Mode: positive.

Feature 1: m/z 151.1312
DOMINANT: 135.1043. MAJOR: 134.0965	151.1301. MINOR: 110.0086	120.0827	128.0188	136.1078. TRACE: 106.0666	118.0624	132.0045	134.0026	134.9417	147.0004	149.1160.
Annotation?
By mass alone: 149.1160 C7H17O3+. Eluted at 4.1 min.

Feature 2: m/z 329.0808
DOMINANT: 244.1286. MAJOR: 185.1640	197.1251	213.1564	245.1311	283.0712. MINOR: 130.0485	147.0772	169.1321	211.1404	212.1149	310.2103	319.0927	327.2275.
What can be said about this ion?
Mass differences fit CH2O2 to 283.0712. Eluted at 3.6 min.

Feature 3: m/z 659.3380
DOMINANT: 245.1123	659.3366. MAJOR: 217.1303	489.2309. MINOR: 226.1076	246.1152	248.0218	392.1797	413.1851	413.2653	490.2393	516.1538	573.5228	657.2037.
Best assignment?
Tentatively CC(NC(=O)C(N)C(C)C)C(=O)N1CCCC1C(=O)NC(Cc1ccccc1)C(=O)N1CCCC1C(=O)NC(CCC(=O)O)C(=O)O or a related isomer (C32H46N6O9, [M+H]+). This scan alone may not settle the call. Eluted at 3.8 min.
Candidates for C32H46N6O9 [M+H]+, with the chance of each: CC(NC(=O)C(N)C(C)C)C(=O)N1CCCC1C(=O)NC(Cc1ccccc1)C(=O)N1CCCC1C(=O)NC(CCC(=O)O)C(=O)O, p=0.61 | not listed, p=0.39

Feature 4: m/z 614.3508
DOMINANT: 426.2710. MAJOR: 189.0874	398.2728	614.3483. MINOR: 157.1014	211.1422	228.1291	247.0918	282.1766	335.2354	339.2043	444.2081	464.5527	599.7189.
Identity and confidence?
C27H48N7O9+; most likely C27H47N7O9 as [M+H]+. No structure assigned. This scan alone may not settle the call. Eluted at 3.5 min.

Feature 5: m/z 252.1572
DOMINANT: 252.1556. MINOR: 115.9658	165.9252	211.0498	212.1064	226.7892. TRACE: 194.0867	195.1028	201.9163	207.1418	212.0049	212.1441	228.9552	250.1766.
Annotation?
The ion is C12H23NNaO3+. Another ion of the same compound would help confirm this. Eluted at 5.5 min.

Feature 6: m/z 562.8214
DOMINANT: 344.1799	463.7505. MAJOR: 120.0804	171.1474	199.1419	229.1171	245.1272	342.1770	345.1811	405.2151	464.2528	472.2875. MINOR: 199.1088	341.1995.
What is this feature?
Unknown. Eluted at 5.2 min.

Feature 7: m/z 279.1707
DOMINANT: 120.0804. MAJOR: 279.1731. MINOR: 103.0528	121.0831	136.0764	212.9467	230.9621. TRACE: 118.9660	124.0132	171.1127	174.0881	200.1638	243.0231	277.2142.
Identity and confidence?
Tentatively Phenylalanylisoleucine, CCC(C)C(NC(=O)C(N)Cc1ccccc1)C(=O)O or a related isomer (C15H22N2O3, [M+H]+). Eluted at 3.5 min.

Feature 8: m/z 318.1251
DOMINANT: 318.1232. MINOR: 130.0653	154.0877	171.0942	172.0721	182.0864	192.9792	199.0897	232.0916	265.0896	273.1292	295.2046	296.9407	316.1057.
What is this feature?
By mass alone: 154.0877 C8H12NO2+, 130.0653 C9H8N+. Eluted at 4.5 min.

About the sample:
Species: Streptococcus vestibularis
MS platform: maXis
Material: biofilm extract
Data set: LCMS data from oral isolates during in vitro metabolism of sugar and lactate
Tags: oral bacteria
